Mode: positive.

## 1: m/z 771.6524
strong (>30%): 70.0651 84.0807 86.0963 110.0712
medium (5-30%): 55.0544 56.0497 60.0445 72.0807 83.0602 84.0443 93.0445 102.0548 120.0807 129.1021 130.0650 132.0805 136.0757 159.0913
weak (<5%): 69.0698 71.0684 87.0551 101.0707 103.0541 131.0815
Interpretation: Fragments with one fitting formula: 86.0963 C5H12N+, 84.0807 C5H10N+, 70.0651 C4H8N+. No confident formula. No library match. tR 4.9 min.

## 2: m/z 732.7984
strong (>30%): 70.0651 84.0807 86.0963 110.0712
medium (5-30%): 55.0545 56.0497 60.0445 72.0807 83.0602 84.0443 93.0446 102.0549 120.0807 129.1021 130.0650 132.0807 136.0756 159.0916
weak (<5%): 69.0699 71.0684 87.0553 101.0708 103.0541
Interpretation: Fragments with one fitting formula: 110.0712 C5H8N3+, 84.0807 C5H10N+, 70.0651 C4H8N+. No confident formula. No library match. tR 4.9 min.

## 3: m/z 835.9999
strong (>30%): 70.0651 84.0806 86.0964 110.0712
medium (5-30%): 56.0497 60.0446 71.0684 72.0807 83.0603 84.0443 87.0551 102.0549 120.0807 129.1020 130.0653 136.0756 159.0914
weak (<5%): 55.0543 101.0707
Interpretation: Fragments with one fitting formula: 86.0964 C5H12N+, 84.0806 C5H10N+, 70.0651 C4H8N+. No confident formula. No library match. tR 4.9 min.

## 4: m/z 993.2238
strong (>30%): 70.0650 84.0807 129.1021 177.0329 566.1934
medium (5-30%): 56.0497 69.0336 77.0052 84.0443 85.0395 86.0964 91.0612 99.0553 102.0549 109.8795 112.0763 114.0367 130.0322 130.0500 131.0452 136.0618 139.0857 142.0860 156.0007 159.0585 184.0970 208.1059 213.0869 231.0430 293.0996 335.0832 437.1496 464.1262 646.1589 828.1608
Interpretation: Fragments with one fitting formula: 129.1021 C6H13N2O+, 84.0807 C5H10N+, 70.0650 C4H8N+. No confident formula. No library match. tR 3.6 min.

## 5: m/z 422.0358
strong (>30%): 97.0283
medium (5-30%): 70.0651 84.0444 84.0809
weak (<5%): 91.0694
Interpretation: Tentative composition C9H18N3O12P2+. Estimated probability 0.58. tR 3.1 min.
Structure candidates for C9H14N2O12P2 [M+NH4]+, most likely first: Uridine 5'-diphosphate, O=c1ccn(C2OC(COP(=O)(O)OP(=O)(O)O)C(O)C2O)c(=O)[nH]1 0.30; not listed 0.70

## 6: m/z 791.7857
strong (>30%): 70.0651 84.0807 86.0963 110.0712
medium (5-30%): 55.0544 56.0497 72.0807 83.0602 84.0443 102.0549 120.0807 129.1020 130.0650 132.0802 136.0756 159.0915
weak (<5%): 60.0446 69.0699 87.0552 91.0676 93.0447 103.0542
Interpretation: Fragments with one fitting formula: 110.0712 C5H8N3+, 84.0807 C5H10N+, 70.0651 C4H8N+. No confident formula. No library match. tR 4.9 min.

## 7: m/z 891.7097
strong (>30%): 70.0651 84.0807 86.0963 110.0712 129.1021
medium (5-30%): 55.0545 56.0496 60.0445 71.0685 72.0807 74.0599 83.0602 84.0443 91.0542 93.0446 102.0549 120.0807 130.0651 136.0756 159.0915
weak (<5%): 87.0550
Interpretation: Fragments with one fitting formula: 110.0712 C5H8N3+, 84.0807 C5H10N+, 70.0651 C4H8N+. No confident formula. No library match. tR 4.8 min.

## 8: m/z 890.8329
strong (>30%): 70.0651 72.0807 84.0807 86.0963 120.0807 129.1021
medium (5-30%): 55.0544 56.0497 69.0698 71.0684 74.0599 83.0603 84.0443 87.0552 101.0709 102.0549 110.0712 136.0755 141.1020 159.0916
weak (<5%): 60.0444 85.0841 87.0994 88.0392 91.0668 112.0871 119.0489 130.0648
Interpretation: Fragments with one fitting formula: 86.0963 C5H12N+, 84.0807 C5H10N+, 70.0651 C4H8N+. No confident formula. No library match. tR 4.9 min.

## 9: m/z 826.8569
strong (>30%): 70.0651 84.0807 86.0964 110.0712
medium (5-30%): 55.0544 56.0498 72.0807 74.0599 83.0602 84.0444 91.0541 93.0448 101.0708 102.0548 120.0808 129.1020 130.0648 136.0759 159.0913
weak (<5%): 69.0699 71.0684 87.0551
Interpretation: Fragments with one fitting formula: 86.0964 C5H12N+, 84.0807 C5H10N+, 70.0651 C4H8N+. No confident formula. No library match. tR 4.8 min.

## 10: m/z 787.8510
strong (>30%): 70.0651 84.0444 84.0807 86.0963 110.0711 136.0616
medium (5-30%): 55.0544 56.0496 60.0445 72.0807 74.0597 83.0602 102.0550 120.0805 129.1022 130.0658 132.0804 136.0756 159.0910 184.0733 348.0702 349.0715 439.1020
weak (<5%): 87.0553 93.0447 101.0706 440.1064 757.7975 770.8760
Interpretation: Fragments with one fitting formula: 136.0616 C5H6N5+, 84.0807 C5H10N+, 70.0651 C4H8N+. No confident formula. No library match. tR 4.9 min.

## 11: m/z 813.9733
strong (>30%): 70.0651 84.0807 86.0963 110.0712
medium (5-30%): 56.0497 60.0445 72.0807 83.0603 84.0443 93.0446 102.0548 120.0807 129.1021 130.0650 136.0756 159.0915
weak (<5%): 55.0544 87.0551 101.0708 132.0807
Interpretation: Fragments with one fitting formula: 110.0712 C5H8N3+, 84.0807 C5H10N+, 70.0651 C4H8N+. No confident formula. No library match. tR 4.9 min.

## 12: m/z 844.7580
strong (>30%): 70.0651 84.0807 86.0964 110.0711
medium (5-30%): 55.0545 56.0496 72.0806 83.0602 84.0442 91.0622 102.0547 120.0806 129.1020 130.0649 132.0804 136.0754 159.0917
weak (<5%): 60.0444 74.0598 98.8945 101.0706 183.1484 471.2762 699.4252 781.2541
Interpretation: Fragments with one fitting formula: 86.0964 C5H12N+, 84.0807 C5H10N+, 70.0651 C4H8N+. No confident formula. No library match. tR 4.8 min.

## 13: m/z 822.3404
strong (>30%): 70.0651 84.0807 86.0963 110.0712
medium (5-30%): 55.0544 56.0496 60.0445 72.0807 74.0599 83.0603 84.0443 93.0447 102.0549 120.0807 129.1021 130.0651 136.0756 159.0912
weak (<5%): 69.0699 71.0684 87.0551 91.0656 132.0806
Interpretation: Fragments with one fitting formula: 86.0963 C5H12N+, 84.0807 C5H10N+, 70.0651 C4H8N+. No confident formula. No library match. tR 4.9 min.

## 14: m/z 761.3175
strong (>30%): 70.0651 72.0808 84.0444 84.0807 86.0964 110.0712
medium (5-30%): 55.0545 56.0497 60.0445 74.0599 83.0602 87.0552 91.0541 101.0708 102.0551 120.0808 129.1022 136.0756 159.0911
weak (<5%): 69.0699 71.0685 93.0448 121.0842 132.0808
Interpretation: Fragments with one fitting formula: 86.0964 C5H12N+, 84.0807 C5H10N+, 70.0651 C4H8N+. No confident formula. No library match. tR 4.8 min.

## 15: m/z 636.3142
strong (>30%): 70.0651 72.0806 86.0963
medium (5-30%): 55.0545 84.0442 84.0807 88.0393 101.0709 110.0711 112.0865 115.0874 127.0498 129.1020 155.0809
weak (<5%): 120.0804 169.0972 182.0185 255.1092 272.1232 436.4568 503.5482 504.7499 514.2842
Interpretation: Fragments with one fitting formula: 86.0963 C5H12N+, 72.0806 C4H10N+, 70.0651 C4H8N+. No confident formula. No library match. tR 3.8 min.

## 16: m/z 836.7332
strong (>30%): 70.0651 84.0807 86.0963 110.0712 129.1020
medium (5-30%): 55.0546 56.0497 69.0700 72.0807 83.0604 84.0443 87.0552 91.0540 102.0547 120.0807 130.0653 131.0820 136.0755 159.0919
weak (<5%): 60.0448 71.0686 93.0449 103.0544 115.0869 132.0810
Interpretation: Fragments with one fitting formula: 110.0712 C5H8N3+, 84.0807 C5H10N+, 70.0651 C4H8N+. No confident formula. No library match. tR 4.9 min.

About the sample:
Species: Mus musculus
Instrument: Q Exactive
Preparation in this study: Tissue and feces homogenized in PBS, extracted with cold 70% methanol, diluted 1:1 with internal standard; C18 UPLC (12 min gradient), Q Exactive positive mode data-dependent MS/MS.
This injection: genotype: Baat knockout; extract: 70% methanol; material: liver
Data set: BAAT knockout mouse metabolome
Keywords: Mouse, bile acid, BAAT
